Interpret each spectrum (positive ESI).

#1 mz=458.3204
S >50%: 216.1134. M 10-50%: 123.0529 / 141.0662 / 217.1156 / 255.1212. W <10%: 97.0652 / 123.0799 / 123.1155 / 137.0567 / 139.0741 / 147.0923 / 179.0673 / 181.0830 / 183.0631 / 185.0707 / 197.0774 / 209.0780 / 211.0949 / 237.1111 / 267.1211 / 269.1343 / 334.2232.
By mass alone: 141.0662 C6H9N2O2+, 97.0652 C6H9O+. No formula scored well. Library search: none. Elutes at 589 s.

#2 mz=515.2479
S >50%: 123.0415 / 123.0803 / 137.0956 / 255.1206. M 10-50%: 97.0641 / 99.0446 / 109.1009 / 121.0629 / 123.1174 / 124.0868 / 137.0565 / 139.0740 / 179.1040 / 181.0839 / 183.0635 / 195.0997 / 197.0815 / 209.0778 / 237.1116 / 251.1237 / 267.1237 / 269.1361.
Tentative composition C21H35N6O9+. The call may need more than this one scan. Elutes at 599 s.
Peaks:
97.0641 = C6H9O+
99.0446 = C5H7O2+
109.1009 = C8H13+
121.0629 = C6H7N3+•
123.1174 = C9H15+
124.0868 = C6H10N3+
137.0956 = C9H13O+
139.0740 = C6H9N3O+•
179.1040 = C7H11N6+
181.0839 = C6H9N6O+
183.0635 = C7H9N3O3+•
195.0997 = C7H11N6O+
237.1116 = C13H17O4+
251.1237 = C9H19N2O6+
255.1206 = C9H15N6O3+
269.1361 = C10H17N6O3+

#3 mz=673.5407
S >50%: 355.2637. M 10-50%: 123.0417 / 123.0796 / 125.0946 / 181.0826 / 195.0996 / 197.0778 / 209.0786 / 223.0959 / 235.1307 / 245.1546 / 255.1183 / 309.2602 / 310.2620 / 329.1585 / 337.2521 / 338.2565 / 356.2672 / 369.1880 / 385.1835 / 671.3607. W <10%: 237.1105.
Tentative composition C42H73O6+. This ion alone may not settle the call. Elutes at 601 s.

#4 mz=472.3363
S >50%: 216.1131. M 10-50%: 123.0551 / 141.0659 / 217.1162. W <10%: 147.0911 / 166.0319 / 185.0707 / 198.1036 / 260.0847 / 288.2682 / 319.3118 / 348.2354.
By mass alone: 141.0659 C6H9N2O2+, 123.0551 C6H7N2O+. No formula scored well. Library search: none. Elutes at 603 s.

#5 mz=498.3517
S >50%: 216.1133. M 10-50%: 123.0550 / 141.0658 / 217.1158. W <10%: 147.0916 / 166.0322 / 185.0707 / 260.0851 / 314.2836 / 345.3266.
By mass alone: 141.0658 C6H9N2O2+, 123.0550 C6H7N2O+. No formula scored well. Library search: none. Elutes at 607 s.

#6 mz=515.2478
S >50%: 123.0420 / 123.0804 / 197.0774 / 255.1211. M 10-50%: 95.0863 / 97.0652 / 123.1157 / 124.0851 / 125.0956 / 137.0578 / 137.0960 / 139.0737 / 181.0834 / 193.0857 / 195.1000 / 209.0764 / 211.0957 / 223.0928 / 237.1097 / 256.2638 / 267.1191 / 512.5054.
Tentative composition C21H35N6O9+. The call may need more than this one scan. Elutes at 607 s.
Peaks:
95.0863 = C7H11+
97.0652 = C6H9O+
125.0956 = C8H13O+
137.0960 = C9H13O+
139.0737 = C6H9N3O+•
181.0834 = C6H9N6O+
193.0857 = C11H13O3+
195.1000 = C9H13N3O2+•
211.0957 = C11H15O4+
237.1097 = C9H13N6O2+
255.1211 = C11H17N3O4+•

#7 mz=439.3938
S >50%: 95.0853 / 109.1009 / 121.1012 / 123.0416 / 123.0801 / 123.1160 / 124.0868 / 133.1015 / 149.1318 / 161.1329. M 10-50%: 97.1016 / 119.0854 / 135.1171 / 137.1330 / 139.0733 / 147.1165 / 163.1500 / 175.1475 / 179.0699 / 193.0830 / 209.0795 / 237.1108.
Composition C31H51O+; not identified further. This scan alone may not settle the call. Elutes at 612 s.
Peaks:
95.0853 = C7H11+
97.1016 = C7H13+
109.1009 = C8H13+
119.0854 = C9H11+
121.1012 = C9H13+
123.1160 = C9H15+
133.1015 = C10H13+
135.1171 = C10H15+
137.1330 = C10H17+
147.1165 = C11H15+
149.1318 = C11H17+
161.1329 = C12H17+
175.1475 = C13H19+

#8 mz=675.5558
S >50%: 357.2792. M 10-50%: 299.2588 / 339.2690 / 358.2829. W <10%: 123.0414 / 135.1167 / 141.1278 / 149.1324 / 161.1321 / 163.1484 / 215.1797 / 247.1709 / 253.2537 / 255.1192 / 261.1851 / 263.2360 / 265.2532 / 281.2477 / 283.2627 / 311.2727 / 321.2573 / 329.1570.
Tentative composition C42H75O6+. This scan alone may not settle the call. Elutes at 616 s.
Peaks:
135.1167 = C10H15+
141.1278 = C9H17O+
149.1324 = C11H17+
161.1321 = C12H17+
163.1484 = C12H19+
215.1797 = C16H23+
261.1851 = C17H25O2+
263.2360 = C18H31O+
265.2532 = C18H33O+
281.2477 = C18H33O2+
283.2627 = C18H35O2+
299.2588 = C18H35O3+
311.2727 = C23H35+
321.2573 = C24H33+
339.2690 = C24H35O+
357.2792 = C24H37O2+

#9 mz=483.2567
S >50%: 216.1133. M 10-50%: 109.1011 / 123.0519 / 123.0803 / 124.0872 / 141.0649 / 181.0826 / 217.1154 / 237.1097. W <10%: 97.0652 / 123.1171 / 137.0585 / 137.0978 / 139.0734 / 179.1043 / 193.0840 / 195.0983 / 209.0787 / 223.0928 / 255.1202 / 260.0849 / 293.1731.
By mass alone: 123.1171 C9H15+, 109.1011 C8H13+, 97.0652 C6H9O+. No formula scored well. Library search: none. Elutes at 618 s.

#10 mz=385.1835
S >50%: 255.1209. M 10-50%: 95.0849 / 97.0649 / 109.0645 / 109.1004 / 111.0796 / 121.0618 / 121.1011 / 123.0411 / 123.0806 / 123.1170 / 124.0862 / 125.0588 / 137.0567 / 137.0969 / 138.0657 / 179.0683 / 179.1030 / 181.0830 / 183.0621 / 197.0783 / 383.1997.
Tentative composition C17H30NaO8+. This scan alone may not settle the call. Elutes at 621 s.
Peaks:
95.0849 = C7H11+
97.0649 = C6H9O+
109.0645 = C7H9O+
109.1004 = C8H13+
111.0796 = C7H11O+
121.0618 = C6H10NaO+
121.1011 = C9H13+
123.1170 = C9H15+
125.0588 = C7H9O2+
137.0969 = C9H13O+
179.0683 = C8H12NaO3+
181.0830 = C8H14NaO3+
183.0621 = C7H12NaO4+
255.1209 = C11H20NaO5+ (C6H10O3 lost)

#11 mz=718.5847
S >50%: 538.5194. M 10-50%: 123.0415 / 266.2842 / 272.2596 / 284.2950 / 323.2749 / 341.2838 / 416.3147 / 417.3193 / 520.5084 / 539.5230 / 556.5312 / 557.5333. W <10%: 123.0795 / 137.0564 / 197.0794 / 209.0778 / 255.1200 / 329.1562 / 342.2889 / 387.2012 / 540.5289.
Tentative composition C40H80NO9+. This ion alone may not settle the call. Elutes at 622 s.
Peaks:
266.2842 = C18H36N+
284.2950 = C18H38NO+
341.2838 = C24H37O+
387.2012 = C19H31O8+
520.5084 = C34H66NO2+ (C6H14O7 lost)
538.5194 = C34H68NO3+ (C6H12O6 lost)
556.5312 = C34H70NO4+ (C6H10O5 lost)

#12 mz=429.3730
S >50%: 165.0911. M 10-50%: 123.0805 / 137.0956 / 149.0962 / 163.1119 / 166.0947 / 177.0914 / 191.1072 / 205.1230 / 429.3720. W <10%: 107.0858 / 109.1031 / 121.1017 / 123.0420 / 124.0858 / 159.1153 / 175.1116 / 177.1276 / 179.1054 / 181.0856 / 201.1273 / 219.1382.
Tentative composition C29H49O2+. Elutes at 625 s.
Peaks:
107.0858 = C8H11+
121.1017 = C9H13+
137.0956 = C9H13O+
149.0962 = C10H13O+
163.1119 = C11H15O+
165.0911 = C10H13O2+
175.1116 = C12H15O+
177.0914 = C11H13O2+
177.1276 = C12H17O+
191.1072 = C12H15O2+
201.1273 = C14H17O+
205.1230 = C13H17O2+
219.1382 = C14H19O2+
429.3720 = C29H49O2+ precursor
Ranked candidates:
30% Cc1c(C)c2c(c(C)c1O)C=CC(C)(CCCC(C)CCCC(C)CCCC(C)C)O2 as [M+H]+
7% Tocopherylquinone, CC1=C(C)C(=O)C(CCC(C)(O)CCCC(C)CCCC(C)CCCC(C)C)=C(C)C1=O as [M+H-H2O]+
63% none of these

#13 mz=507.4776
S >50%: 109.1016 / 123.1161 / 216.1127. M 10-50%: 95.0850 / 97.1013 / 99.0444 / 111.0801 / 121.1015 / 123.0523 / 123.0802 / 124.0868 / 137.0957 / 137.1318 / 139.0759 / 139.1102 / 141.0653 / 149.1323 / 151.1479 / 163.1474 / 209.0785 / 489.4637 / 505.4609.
By mass alone: 163.1474 C12H19+, 151.1479 C11H19+, 149.1323 C11H17+, 141.0653 C6H9N2O2+, 139.0759 C8H11O2+, 137.1318 C10H17+, 124.0868 C6H10N3+, 123.1161 C9H15+, 121.1015 C9H13+, 109.1016 C8H13+, 99.0444 C5H7O2+, 97.1013 C7H13+, 95.0850 C7H11+. No formula scored well. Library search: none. Elutes at 625 s.

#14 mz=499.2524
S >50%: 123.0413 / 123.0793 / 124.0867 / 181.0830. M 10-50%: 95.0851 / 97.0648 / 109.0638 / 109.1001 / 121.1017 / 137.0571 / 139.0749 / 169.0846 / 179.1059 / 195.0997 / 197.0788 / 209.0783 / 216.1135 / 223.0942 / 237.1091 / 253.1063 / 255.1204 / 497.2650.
Tentative composition C23H40NaO10+. Elutes at 627 s.
Peaks:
95.0851 = C7H11+
97.0648 = C6H9O+
109.0638 = C7H9O+
121.1017 = C9H13+
139.0749 = C8H11O2+
179.1059 = C11H15O2+
181.0830 = C8H14NaO3+
195.0997 = C9H16NaO3+
216.1135 = C14H16O2+•
223.0942 = C10H16NaO4+
237.1091 = C11H18NaO4+
253.1063 = C13H17O5+
255.1204 = C11H20NaO5+

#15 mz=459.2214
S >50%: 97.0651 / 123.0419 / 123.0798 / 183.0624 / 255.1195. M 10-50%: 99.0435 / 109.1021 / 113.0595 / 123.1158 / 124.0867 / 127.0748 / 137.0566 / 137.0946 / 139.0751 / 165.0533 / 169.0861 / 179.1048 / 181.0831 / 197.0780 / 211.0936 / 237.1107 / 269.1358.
By mass alone: 169.0861 C9H13O3+, 124.0867 C6H10N3+, 113.0595 C6H9O2+, 97.0651 C6H9O+. No formula scored well. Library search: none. Elutes at 630 s.

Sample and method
Source given for the study: Homo sapiens
Acquired on: maXis
Preparation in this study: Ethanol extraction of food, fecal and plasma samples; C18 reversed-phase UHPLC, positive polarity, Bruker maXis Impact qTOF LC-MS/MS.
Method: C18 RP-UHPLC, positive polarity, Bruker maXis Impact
Extract: ethanol
Study: CIAO C18-LC-MS/MS Positive Polarity
MassIVE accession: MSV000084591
